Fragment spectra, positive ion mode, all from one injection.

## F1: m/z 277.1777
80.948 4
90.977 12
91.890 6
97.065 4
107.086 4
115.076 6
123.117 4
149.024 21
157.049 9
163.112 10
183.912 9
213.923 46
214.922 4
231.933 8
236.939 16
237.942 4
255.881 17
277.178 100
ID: Composition C15H26NaO3+; not identified further. Another ion of the same compound would help confirm this. Elutes at 4.5 min.

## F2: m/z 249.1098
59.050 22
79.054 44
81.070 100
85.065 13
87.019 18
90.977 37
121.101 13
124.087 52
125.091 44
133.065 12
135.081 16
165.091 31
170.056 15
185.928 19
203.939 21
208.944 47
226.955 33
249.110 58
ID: Ion formula probably C12H18NaO4+. This spectrum alone may not be enough to confirm it. Elutes at 4.8 min.

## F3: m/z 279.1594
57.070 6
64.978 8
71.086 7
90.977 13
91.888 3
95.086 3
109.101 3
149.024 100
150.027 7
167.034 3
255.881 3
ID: C16H23O4+; most likely C16H22O4 as [M+H]+. No structure assigned. Class: Benzene and substituted derivatives. Confidence 0.87. Elutes at 5.2 min.
Candidates for C16H22O4 [M+H]+, with the chance of each: 30% Octyl hydrogen phthalate, CCCCCCCCOC(=O)c1ccccc1C(=O)O; 12% Diisobutyl phthalate, CC(C)COC(=O)c1ccccc1C(=O)OCC(C)C; 8% MEHP, CCCCC(CC)COC(=O)c1ccccc1C(=O)O; 7% Dibutyl phthalate, CCCCOC(=O)c1ccccc1C(=O)OCCCC; 43% none of these
Peaks: 149.024 C8H5O3+; 71.086 C5H11+; 57.070 C4H9+

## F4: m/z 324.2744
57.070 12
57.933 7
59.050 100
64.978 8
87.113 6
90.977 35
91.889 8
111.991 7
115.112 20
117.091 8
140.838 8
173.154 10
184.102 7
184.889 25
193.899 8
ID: C16H38NO5+; most likely C16H34O5 as [M+NH4]+. No structure assigned. Confidence 0.80. Elutes at 4.4 min.
Candidates for C16H34O5 [M+NH4]+, with the chance of each: 46% 3-[3-[3-(3-butoxypropoxy)propoxy]propoxy]propan-1-ol, CCCCOCCCOCCCOCCCOCCCO; 54% none of these
Peaks: 173.154 C10H21O2+; 117.091 C6H13O2+; 115.112 C7H15O+; 59.050 C3H7O+; 57.070 C4H9+

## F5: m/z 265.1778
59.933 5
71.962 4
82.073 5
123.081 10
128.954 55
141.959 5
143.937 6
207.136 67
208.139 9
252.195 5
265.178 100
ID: Ion formula probably C14H26NaO3+. Confidence 0.68. Elutes at 3.7 min.
Peaks: 265.178 precursor; 207.136 C11H20NaO2+ (C3H6O lost); 123.081 C8H11O+

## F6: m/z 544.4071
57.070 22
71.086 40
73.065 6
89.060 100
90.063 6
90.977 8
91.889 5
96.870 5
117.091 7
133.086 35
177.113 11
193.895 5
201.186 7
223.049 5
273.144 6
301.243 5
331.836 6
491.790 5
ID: [M+NH4]+ of C26H54O10; best candidate, uncertain: CCCCCCCCOCCOCCOCCOCCOCCOCCOCCOCCOCCO. Class: Organooxygen compounds. Confidence 0.55. Elutes at 4.7 min.
Candidates for C26H54O10 [M+NH4]+, with the chance of each: 55% CCCCCCCCOCCOCCOCCOCCOCCOCCOCCOCCOCCO; 7% CCCCC(CC)COCCOCCOCCOCCOCCOCCOCCOCCOCCO; 38% none of these
Peaks: 201.186 C12H25O2+; 177.113 C8H17O4+; 133.086 C6H13O3+; 117.091 C6H13O2+; 89.060 C4H9O2+; 73.065 C4H9O+; 71.086 C5H11+; 57.070 C4H9+

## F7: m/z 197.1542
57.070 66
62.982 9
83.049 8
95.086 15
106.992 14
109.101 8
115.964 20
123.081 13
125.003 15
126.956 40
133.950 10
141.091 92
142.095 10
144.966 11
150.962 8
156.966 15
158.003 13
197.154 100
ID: Ion formula probably C12H21O2+. This spectrum alone may not be enough to confirm it. Confidence 0.73. Elutes at 5.0 min.
Peaks: 197.154 precursor; 141.091 C8H13O2+ (C4H8 lost); 123.081 C8H11O+ (C4H10O lost); 109.101 C8H13+ (C4H8O2 lost); 95.086 C7H11+; 83.049 C5H7O+; 57.070 C4H9+

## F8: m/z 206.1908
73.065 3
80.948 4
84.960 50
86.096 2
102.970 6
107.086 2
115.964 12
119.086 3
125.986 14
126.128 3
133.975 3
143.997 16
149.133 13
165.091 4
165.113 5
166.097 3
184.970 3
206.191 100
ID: Small ions: 149.133 C11H17+, 126.128 C8H16N+, 119.086 C9H11+. Elutes at 3.7 min.

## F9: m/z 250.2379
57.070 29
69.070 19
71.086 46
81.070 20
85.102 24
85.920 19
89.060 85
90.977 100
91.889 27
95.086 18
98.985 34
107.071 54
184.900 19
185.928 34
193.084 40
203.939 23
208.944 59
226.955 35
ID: Ion formula probably C13H32NO3+. Elutes at 5.0 min.

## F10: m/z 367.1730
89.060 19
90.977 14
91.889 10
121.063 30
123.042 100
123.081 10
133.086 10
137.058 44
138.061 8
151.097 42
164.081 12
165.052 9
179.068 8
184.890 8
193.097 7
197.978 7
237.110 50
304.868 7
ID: C17H28NaO7+; most likely C17H28O7 as [M+Na]+. No structure assigned. Confidence 0.74. Elutes at 4.6 min.
Peaks: 237.110 C11H18NaO4+; 179.068 C8H12NaO3+; 165.052 C7H10NaO3+; 151.097 C6H15O4+; 137.058 C6H10NaO2+; 133.086 C6H13O3+; 123.081 C8H11O+; 123.042 C5H8NaO2+; 121.063 C6H10NaO+; 89.060 C4H9O2+

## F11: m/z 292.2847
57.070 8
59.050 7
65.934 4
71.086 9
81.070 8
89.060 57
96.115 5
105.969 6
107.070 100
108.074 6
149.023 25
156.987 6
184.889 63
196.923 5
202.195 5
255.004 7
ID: C16H38NO3+; most likely C16H34O3 as [M+NH4]+. No structure assigned. Confidence 0.80. Elutes at 6.0 min.
Candidates for C16H34O3 [M+NH4]+, with the chance of each: 49% 2-(2-dodecoxyethoxy)ethanol, CCCCCCCCCCCCOCCOCCO; 51% none of these
Peaks: 107.070 C4H11O3+; 81.070 C6H9+; 71.086 C5H11+; 59.050 C3H7O+; 57.070 C4H9+

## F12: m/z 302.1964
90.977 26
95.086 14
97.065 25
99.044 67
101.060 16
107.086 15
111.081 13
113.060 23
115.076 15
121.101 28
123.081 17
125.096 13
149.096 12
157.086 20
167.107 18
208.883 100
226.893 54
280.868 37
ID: C15H28NO5+; most likely C15H24O5 as [M+NH4]+. No structure assigned. Confidence 0.85. Elutes at 4.2 min.
Peaks: 167.107 C10H15O2+; 157.086 C8H13O3+; 149.096 C10H13O+; 125.096 C8H13O+; 123.081 C8H11O+; 121.101 C9H13+; 115.076 C6H11O2+; 113.060 C6H9O2+; 111.081 C7H11O+; 107.086 C8H11+; 101.060 C5H9O2+; 99.044 C5H7O2+; 97.065 C6H9O+; 95.086 C7H11+

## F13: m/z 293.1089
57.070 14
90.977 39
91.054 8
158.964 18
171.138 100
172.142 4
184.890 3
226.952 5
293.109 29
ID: Small ions: 91.054 C7H7+, 57.070 C4H9+. Elutes at 4.2 min.

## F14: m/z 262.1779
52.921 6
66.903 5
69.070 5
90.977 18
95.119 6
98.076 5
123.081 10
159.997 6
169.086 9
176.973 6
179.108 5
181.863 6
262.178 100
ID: Composition C14H25NNaO2+; not identified further. Another ion of the same compound would help confirm this. Elutes at 4.3 min.

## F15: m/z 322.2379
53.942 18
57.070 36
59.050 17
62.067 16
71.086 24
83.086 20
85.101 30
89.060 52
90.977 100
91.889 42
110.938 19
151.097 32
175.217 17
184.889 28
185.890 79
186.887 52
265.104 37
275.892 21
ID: Ion formula probably C19H32NO3+. Elutes at 5.5 min.

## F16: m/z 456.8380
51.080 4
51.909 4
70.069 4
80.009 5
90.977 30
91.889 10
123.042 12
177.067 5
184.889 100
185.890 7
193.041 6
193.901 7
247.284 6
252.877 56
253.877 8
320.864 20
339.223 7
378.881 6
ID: Likely inorganic or metal-containing ion. Confidence 0.80. Elutes at 5.2 min.

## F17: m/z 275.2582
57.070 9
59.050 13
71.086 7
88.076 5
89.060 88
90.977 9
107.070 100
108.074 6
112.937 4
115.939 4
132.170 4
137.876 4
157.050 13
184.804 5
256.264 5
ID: [M+H]+ of C16H34O3; a weak lead is 2-(2-dodecoxyethoxy)ethanol, CCCCCCCCCCCCOCCOCCO or something close to it. Class: Organooxygen compounds. Confidence 0.66. Elutes at 6.0 min.
Candidates for C16H34O3 [M+H]+, with the chance of each: 66% 2-(2-dodecoxyethoxy)ethanol, CCCCCCCCCCCCOCCOCCO; 34% none of these
Peaks: 107.070 C4H11O3+; 71.086 C5H11+; 59.050 C3H7O+; 57.070 C4H9+

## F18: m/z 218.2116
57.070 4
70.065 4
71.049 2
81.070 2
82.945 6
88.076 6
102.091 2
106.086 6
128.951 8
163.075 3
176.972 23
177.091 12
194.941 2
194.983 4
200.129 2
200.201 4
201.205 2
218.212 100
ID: Composition C12H28NO2+; not identified further. Elutes at 3.0 min.

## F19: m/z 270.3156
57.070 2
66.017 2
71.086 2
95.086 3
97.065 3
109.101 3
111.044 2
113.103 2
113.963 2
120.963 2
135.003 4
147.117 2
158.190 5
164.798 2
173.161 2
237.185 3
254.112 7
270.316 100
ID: Ion formula probably C18H40N+. Elutes at 5.1 min.

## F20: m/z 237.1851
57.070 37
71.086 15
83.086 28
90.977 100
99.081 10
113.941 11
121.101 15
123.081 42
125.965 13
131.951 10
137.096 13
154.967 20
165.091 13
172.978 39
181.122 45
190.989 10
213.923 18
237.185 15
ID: C15H25O2+; most likely C15H24O2 as [M+H]+. No structure assigned. Confidence 0.77. Elutes at 5.3 min.
Candidates for C15H24O2 [M+H]+, with the chance of each: 9% 3,5-Di-tert-butyl-4-hydroxybenzyl alcohol, CC(C)(C)c1cc(CO)cc(C(C)(C)C)c1O; 6% Geranyl tiglate, CC=C(C)C(=O)OCC=C(C)CCC=C(C)C; 6% 2,6-di-tert-butyl-4-methoxyphenol, COc1cc(C(C)(C)C)c(O)c(C(C)(C)C)c1; 79% none of these
Peaks: 237.185 precursor; 181.122 C11H17O2+ (C4H8 lost); 165.091 C10H13O2+ (C5H12 lost); 137.096 C9H13O+; 123.081 C8H11O+; 121.101 C9H13+; 99.081 C6H11O+; 83.086 C6H11+; 71.086 C5H11+; 57.070 C4H9+

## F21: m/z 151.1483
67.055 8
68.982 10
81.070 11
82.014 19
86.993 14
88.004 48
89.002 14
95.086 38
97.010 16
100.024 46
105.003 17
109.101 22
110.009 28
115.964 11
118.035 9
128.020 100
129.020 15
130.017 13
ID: Ion formula probably C11H19+. Much of the strong signal is not assigned to this ion. Elutes at 3.9 min.

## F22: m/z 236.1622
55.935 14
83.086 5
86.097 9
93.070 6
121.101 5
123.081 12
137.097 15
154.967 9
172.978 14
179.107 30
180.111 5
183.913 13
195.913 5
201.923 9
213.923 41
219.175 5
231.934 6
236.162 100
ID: Composition C12H23NNaO2+; not identified further. Another ion of the same compound would help confirm this. Elutes at 3.7 min.

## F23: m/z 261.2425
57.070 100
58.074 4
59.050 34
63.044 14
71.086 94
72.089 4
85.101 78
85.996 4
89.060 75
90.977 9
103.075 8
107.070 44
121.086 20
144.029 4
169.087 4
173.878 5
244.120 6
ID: [M+H]+ of C15H32O3; probably 2-(2-undecoxyethoxy)ethanol, CCCCCCCCCCCOCCOCCO or a near isomer. Class: Organooxygen compounds. Confidence 0.72. Elutes at 5.7 min.
Candidates for C15H32O3 [M+H]+, with the chance of each: 72% 2-(2-undecoxyethoxy)ethanol, CCCCCCCCCCCOCCOCCO; 28% none of these
Peaks: 121.086 C5H13O3+; 107.070 C4H11O3+; 103.075 C5H11O2+; 85.101 C6H13+; 71.086 C5H11+; 63.044 C2H7O2+; 59.050 C3H7O+; 57.070 C4H9+

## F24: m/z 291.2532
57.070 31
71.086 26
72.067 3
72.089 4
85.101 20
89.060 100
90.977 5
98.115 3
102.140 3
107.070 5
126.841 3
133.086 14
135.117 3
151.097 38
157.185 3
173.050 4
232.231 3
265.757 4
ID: [M+H]+ of C16H34O4; a weak lead is 2-[2-(2-decoxyethoxy)ethoxy]ethanol, CCCCCCCCCCOCCOCCOCCO or something close to it. Class: Organooxygen compounds. Confidence 0.52. Elutes at 5.3 min.
Candidates for C16H34O4 [M+H]+, with the chance of each: 52% 2-[2-(2-decoxyethoxy)ethoxy]ethanol, CCCCCCCCCCOCCOCCOCCO; 4% 2-[2-(2-decan-2-yloxyethoxy)ethoxy]ethanol, CCCCCCCCC(C)OCCOCCOCCO; 44% none of these
Peaks: 151.097 C6H15O4+; 107.070 C4H11O3+; 85.101 C6H13+; 71.086 C5H11+; 57.070 C4H9+

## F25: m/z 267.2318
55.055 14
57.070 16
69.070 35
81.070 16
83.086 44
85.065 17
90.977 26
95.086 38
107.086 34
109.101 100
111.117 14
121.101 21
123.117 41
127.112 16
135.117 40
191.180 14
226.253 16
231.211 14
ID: C17H31O2+; most likely C17H30O2 as [M+H]+. No structure assigned. Confidence 0.78. Elutes at 4.7 min.
Peaks: 231.211 C17H27+ (2 H2O lost); 191.180 C14H23+ (C3H8O2 lost); 135.117 C10H15+; 127.112 C8H15O+; 123.117 C9H15+; 121.101 C9H13+; 111.117 C8H15+; 109.101 C8H13+; 107.086 C8H11+; 95.086 C7H11+; 85.065 C5H9O+; 83.086 C6H11+; 81.070 C6H9+; 69.070 C5H9+; 57.070 C4H9+; 55.055 C4H7+

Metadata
Instrument: Q Exactive
Study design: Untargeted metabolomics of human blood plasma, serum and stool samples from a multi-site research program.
Run type: blank
Project: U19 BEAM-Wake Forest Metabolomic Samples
